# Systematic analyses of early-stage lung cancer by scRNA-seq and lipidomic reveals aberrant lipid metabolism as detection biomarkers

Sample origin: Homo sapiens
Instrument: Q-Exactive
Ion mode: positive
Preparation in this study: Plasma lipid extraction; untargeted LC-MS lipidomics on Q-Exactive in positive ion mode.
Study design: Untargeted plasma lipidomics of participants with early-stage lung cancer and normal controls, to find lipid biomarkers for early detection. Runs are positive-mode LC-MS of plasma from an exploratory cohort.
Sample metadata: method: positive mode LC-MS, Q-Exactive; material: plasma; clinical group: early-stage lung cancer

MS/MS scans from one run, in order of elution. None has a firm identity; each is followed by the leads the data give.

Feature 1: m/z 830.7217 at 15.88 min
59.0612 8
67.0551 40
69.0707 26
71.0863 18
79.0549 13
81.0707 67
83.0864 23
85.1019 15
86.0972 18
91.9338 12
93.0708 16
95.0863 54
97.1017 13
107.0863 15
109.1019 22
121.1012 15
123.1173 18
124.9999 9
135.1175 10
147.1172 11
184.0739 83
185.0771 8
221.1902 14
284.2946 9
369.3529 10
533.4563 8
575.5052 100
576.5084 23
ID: By mass alone: 135.1175 C10H15+, 123.1173 C9H15+, 109.1019 C8H13+, 107.0863 C8H11+, 97.1017 C7H13+, 95.0863 C7H11+, 93.0708 C7H9+, 86.0972 C5H12N+, 85.1019 C6H13+, 83.0864 C6H11+, 81.0707 C6H9+, 79.0549 C6H7+, 71.0863 C5H11+, 69.0707 C5H9+, 67.0551 C5H7+, 59.0612 C2H7N2+.

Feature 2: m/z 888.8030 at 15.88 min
67.0551 7 C5H7+
69.0707 6 C5H9+
71.0864 8 C5H11+
81.0707 13 C6H9+
83.0863 6 C6H11+
85.1021 4
88.1128 100
95.0862 11 C7H11+
97.1019 3
102.1283 10
109.1018 8 C8H13+
123.1172 3
523.4722 5 C33H63O4+
551.5048 5 C35H67O4+
575.5057 9 C37H67O4+
577.5203 16 C37H69O4+
578.5240 5
615.4777 9
643.5096 3
ID: Best ion formula, uncertain: C56H106NO6+. Confidence 0.68.

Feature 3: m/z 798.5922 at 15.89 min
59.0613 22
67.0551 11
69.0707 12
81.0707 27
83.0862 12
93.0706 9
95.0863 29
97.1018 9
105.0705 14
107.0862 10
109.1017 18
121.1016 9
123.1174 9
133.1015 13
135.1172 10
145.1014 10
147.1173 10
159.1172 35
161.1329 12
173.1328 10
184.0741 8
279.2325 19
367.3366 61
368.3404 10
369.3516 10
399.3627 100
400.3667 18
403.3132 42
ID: By mass alone: 123.1174 C9H15+, 121.1016 C9H13+, 109.1017 C8H13+, 107.0862 C8H11+, 105.0705 C8H9+, 97.1018 C7H13+, 95.0863 C7H11+, 93.0706 C7H9+, 83.0862 C6H11+, 81.0707 C6H9+, 69.0707 C5H9+, 67.0551 C5H7+, 59.0613 C2H7N2+.

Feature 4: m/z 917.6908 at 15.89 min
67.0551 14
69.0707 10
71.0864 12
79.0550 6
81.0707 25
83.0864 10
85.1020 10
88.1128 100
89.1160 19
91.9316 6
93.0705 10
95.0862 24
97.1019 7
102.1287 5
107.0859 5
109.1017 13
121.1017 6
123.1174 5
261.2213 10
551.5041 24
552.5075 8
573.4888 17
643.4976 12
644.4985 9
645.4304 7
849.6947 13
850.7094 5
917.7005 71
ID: By mass alone: 123.1174 C9H15+, 121.1017 C9H13+, 109.1017 C8H13+, 107.0859 C8H11+, 102.1287 C6H16N+, 97.1019 C7H13+, 95.0862 C7H11+, 93.0705 C7H9+, 88.1128 C5H14N+, 85.1020 C6H13+, 83.0864 C6H11+, 81.0707 C6H9+, 79.0550 C6H7+, 71.0864 C5H11+, 69.0707 C5H9+, 67.0551 C5H7+.

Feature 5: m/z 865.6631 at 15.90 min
67.0549 7 C5H7+
69.0705 14 C5H9+
81.0707 25 C6H9+
83.0863 6 C6H11+
88.1128 46
91.9278 13
91.9337 11
93.0705 7 C7H9+
95.0862 28 C7H11+
97.1018 7 C7H13+
102.1283 47
105.0707 5 C8H9+
107.0860 14 C8H11+
109.1017 17 C8H13+
111.1174 6 C8H15+
123.1171 8 C9H15+
133.1019 7 C10H13+
145.1012 14 C11H13+
147.1174 6 C11H15+
159.1171 26 C12H15+
184.0732 13
197.0812 29 C10H13O4+
198.0848 7
277.2172 6 C18H29O2+
367.3369 46 C27H43+
399.3646 18 C28H47O+
403.3127 23
865.6681 100 C53H94KO6+ precursor
ID: Best ion formula, uncertain: C53H94KO6+. Another ion of the same compound would help confirm this. Confidence 0.66.

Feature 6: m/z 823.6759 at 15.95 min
59.0613 75
67.0550 16 C5H7+
69.0706 14 C5H9+
71.0863 13 C5H11+
79.0547 5 C6H7+
81.0708 25 C6H9+
83.0861 14 C6H11+
88.1127 29
93.0705 5 C7H9+
95.0862 26 C7H11+
97.1018 11 C7H13+
105.0703 11 C8H9+
107.0861 11 C8H11+
109.1016 16 C8H13+
121.1017 6 C9H13+
123.1172 6 C9H15+
135.1166 6 C10H15+
145.1015 5 C11H13+
159.1171 11 C12H15+
184.0737 16
236.1499 11
277.2158 5
279.2313 6
367.3371 19
399.3651 13
403.3142 14
405.3113 5
823.6810 100 C51H92NaO6+ precursor
ID: Best ion formula, uncertain: C51H92NaO6+. This scan alone may not settle the call. Confidence 0.71.

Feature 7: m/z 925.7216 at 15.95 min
67.0551 10 C5H7+
69.0708 5 C5H9+
71.0863 4 C5H11+
74.0973 6
79.0550 5 C6H7+
81.0707 13 C6H9+
83.0862 4 C6H11+
85.1018 2 C6H13+
91.0550 6 C7H7+
93.0707 5 C7H9+
95.0862 11 C7H11+
97.1019 3 C7H13+
102.8608 4
102.9722 2
105.0704 4 C8H9+
107.0860 3 C8H11+
109.1017 5 C8H13+
117.0706 2 C9H9+
123.1174 3 C9H15+
131.0864 2 C10H11+
133.1021 2 C10H13+
145.1016 2 C11H13+
351.2298 3 C22H32NaO2+
575.5060 3
597.4849 4 C37H66NaO4+
645.4852 4 C41H66NaO4+
669.4855 4 C43H66NaO4+
925.7273 100 C59H98NaO6+ precursor
ID: Best ion formula, uncertain: C59H98NaO6+.

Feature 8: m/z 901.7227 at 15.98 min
67.0551 11 C5H7+
69.0707 6 C5H9+
71.0862 1 C5H11+
79.0550 4 C6H7+
81.0707 15 C6H9+
83.0864 4 C6H11+
88.1128 5
91.0551 4 C7H7+
91.9334 3
93.0706 8 C7H9+
95.0863 13 C7H11+
97.1020 3 C7H13+
102.1284 3
105.0705 2 C8H9+
107.0862 4 C8H11+
109.1017 5 C8H13+
121.1018 4 C9H13+
123.1173 2 C9H15+
135.1171 3 C10H15+
147.1169 2 C11H15+
599.5074 4
600.5080 2
601.5210 3
602.5156 1
619.4726 2
621.4888 6
623.5013 2 C39H68NaO4+
901.7275 100 C57H98NaO6+ precursor
ID: Best ion formula, uncertain: C57H98NaO6+.

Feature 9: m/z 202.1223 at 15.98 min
173.0839 2
174.0918 41 C11H12NO+ (C2H4 lost)
175.0952 4
202.1231 100 C13H16NO+ precursor
ID: Tentatively 6-ethoxy-2,4-dimethylquinoline, CCOc1ccc2nc(C)cc(C)c2c1 (C13H15NO, [M+H]+). Likely class: Quinolines and derivatives. Confidence 0.67.
Candidates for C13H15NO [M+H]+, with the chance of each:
- 0.67 6-ethoxy-2,4-dimethylquinoline, CCOc1ccc2nc(C)cc(C)c2c1
- 0.33 none of these

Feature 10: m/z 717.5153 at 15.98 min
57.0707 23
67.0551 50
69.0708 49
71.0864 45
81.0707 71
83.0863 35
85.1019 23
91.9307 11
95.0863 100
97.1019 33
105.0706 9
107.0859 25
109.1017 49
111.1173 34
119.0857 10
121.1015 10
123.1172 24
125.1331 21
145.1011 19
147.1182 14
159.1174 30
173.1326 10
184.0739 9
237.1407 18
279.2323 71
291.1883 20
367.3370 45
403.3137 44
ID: By mass alone: 147.1182 C11H15+, 125.1331 C9H17+, 111.1173 C8H15+, 109.1017 C8H13+, 107.0859 C8H11+, 105.0706 C8H9+, 97.1019 C7H13+, 95.0863 C7H11+, 85.1019 C6H13+, 83.0863 C6H11+, 81.0707 C6H9+, 71.0864 C5H11+, 69.0708 C5H9+, 67.0551 C5H7+, 57.0707 C4H9+.

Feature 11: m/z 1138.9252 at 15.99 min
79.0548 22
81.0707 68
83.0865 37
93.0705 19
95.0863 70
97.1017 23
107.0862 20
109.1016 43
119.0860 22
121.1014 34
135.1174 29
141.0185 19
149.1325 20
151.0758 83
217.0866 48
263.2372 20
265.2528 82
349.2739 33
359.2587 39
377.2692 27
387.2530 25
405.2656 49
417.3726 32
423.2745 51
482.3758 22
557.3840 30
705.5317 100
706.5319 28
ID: By mass alone: 135.1174 C10H15+, 119.0860 C9H11+, 109.1016 C8H13+, 107.0862 C8H11+, 97.1017 C7H13+, 95.0863 C7H11+, 93.0705 C7H9+, 83.0865 C6H11+, 81.0707 C6H9+, 79.0548 C6H7+.

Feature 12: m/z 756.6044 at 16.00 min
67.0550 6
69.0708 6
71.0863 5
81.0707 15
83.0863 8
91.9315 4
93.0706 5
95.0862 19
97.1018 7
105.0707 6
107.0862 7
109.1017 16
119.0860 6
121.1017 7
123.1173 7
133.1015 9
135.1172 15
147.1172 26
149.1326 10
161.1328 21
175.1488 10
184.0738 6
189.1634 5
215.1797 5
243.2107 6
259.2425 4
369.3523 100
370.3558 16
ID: By mass alone: 123.1173 C9H15+, 121.1017 C9H13+, 119.0860 C9H11+, 109.1017 C8H13+, 107.0862 C8H11+, 105.0707 C8H9+, 97.1018 C7H13+, 95.0862 C7H11+, 93.0706 C7H9+, 83.0863 C6H11+, 81.0707 C6H9+, 71.0863 C5H11+, 69.0708 C5H9+, 67.0550 C5H7+. Tentative formulas, best first: C43H82NO9+ 0.13.

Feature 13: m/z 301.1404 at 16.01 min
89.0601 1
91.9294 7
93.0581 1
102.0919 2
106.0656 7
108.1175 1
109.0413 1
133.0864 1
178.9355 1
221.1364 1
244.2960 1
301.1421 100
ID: Best ion formula, uncertain: C16H22NaO4+. This scan alone may not settle the call.

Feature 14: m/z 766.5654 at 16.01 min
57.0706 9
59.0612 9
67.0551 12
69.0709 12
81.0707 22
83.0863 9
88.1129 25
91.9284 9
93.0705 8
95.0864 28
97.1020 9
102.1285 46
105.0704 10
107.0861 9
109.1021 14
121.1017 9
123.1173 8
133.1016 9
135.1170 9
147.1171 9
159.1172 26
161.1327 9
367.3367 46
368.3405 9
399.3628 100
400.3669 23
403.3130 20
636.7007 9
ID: By mass alone: 123.1173 C9H15+, 121.1017 C9H13+, 109.1021 C8H13+, 107.0861 C8H11+, 105.0704 C8H9+, 102.1285 C6H16N+, 97.1020 C7H13+, 95.0864 C7H11+, 93.0705 C7H9+, 88.1129 C5H14N+, 83.0863 C6H11+, 81.0707 C6H9+, 69.0709 C5H9+, 67.0551 C5H7+, 59.0612 C2H7N2+, 57.0706 C4H9+.

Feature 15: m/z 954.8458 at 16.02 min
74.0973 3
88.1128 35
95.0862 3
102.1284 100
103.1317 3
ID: By mass alone: 102.1284 C6H16N+, 88.1128 C5H14N+.

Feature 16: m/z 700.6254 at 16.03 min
55.0188 48 C3H3O+
71.0864 4 C5H11+
73.0292 9 C3H5O2+
89.0063 48 C3H5OS+
91.9293 5
115.0218 31 C5H7OS+
143.0165 100 C6H7O2S+
161.0271 8 C6H9O3S+
413.3092 44
414.3094 6
683.6031 8 C42H83O4S+ (NH3 lost)
684.6044 3
ID: Best ion formula, uncertain: C42H86NO4S+. Confidence 0.58.
Candidates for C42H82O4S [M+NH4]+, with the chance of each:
- 0.20 CC(C)CCCCCCCCCCCCCCCOC(=O)CCSCCC(=O)OCCCCCCCCCCCCCCCC(C)C
- 0.11 octadecyl 3-(3-octadecoxy-3-oxopropyl)sulfanylpropanoate, CCCCCCCCCCCCCCCCCCOC(=O)CCSCCC(=O)OCCCCCCCCCCCCCCCCCC
- 0.07 CCCCCCCCC(CCCCCCCC)COC(=O)CCSCCC(=O)OCC(CCCCCCCC)CCCCCCCC
- 0.62 none of these

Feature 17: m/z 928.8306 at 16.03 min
67.0551 8 C5H7+
69.0707 4
74.0973 4
79.0551 4 C6H7+
81.0707 10 C6H9+
83.0863 3
88.1128 100
91.0550 5 C7H7+
93.0706 4 C7H9+
95.0863 9 C7H11+
102.1284 15
109.1017 4
ID: Best ion formula, uncertain: C59H110NO6+. Confidence 0.80.

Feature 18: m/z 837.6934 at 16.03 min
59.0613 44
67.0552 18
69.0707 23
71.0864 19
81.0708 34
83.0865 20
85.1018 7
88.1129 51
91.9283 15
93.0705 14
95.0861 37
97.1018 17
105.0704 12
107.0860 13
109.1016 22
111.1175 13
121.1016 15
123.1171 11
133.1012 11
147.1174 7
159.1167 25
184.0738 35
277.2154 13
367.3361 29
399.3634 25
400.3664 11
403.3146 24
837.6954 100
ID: By mass alone: 147.1174 C11H15+, 121.1016 C9H13+, 111.1175 C8H15+, 109.1016 C8H13+, 107.0860 C8H11+, 105.0704 C8H9+, 97.1018 C7H13+, 95.0861 C7H11+, 93.0705 C7H9+, 88.1129 C5H14N+, 85.1018 C6H13+, 83.0865 C6H11+, 81.0708 C6H9+, 71.0864 C5H11+, 69.0707 C5H9+, 67.0552 C5H7+, 59.0613 C2H7N2+.

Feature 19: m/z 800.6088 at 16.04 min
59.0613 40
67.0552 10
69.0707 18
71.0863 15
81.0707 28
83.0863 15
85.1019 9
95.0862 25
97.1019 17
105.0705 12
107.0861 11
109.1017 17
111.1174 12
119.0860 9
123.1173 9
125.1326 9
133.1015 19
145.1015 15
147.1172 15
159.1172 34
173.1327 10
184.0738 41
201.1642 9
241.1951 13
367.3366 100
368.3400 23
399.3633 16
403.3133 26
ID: By mass alone: 125.1326 C9H17+, 123.1173 C9H15+, 119.0860 C9H11+, 111.1174 C8H15+, 109.1017 C8H13+, 107.0861 C8H11+, 105.0705 C8H9+, 97.1019 C7H13+, 95.0862 C7H11+, 85.1019 C6H13+, 83.0863 C6H11+, 81.0707 C6H9+, 71.0863 C5H11+, 69.0707 C5H9+, 67.0552 C5H7+, 59.0613 C2H7N2+.
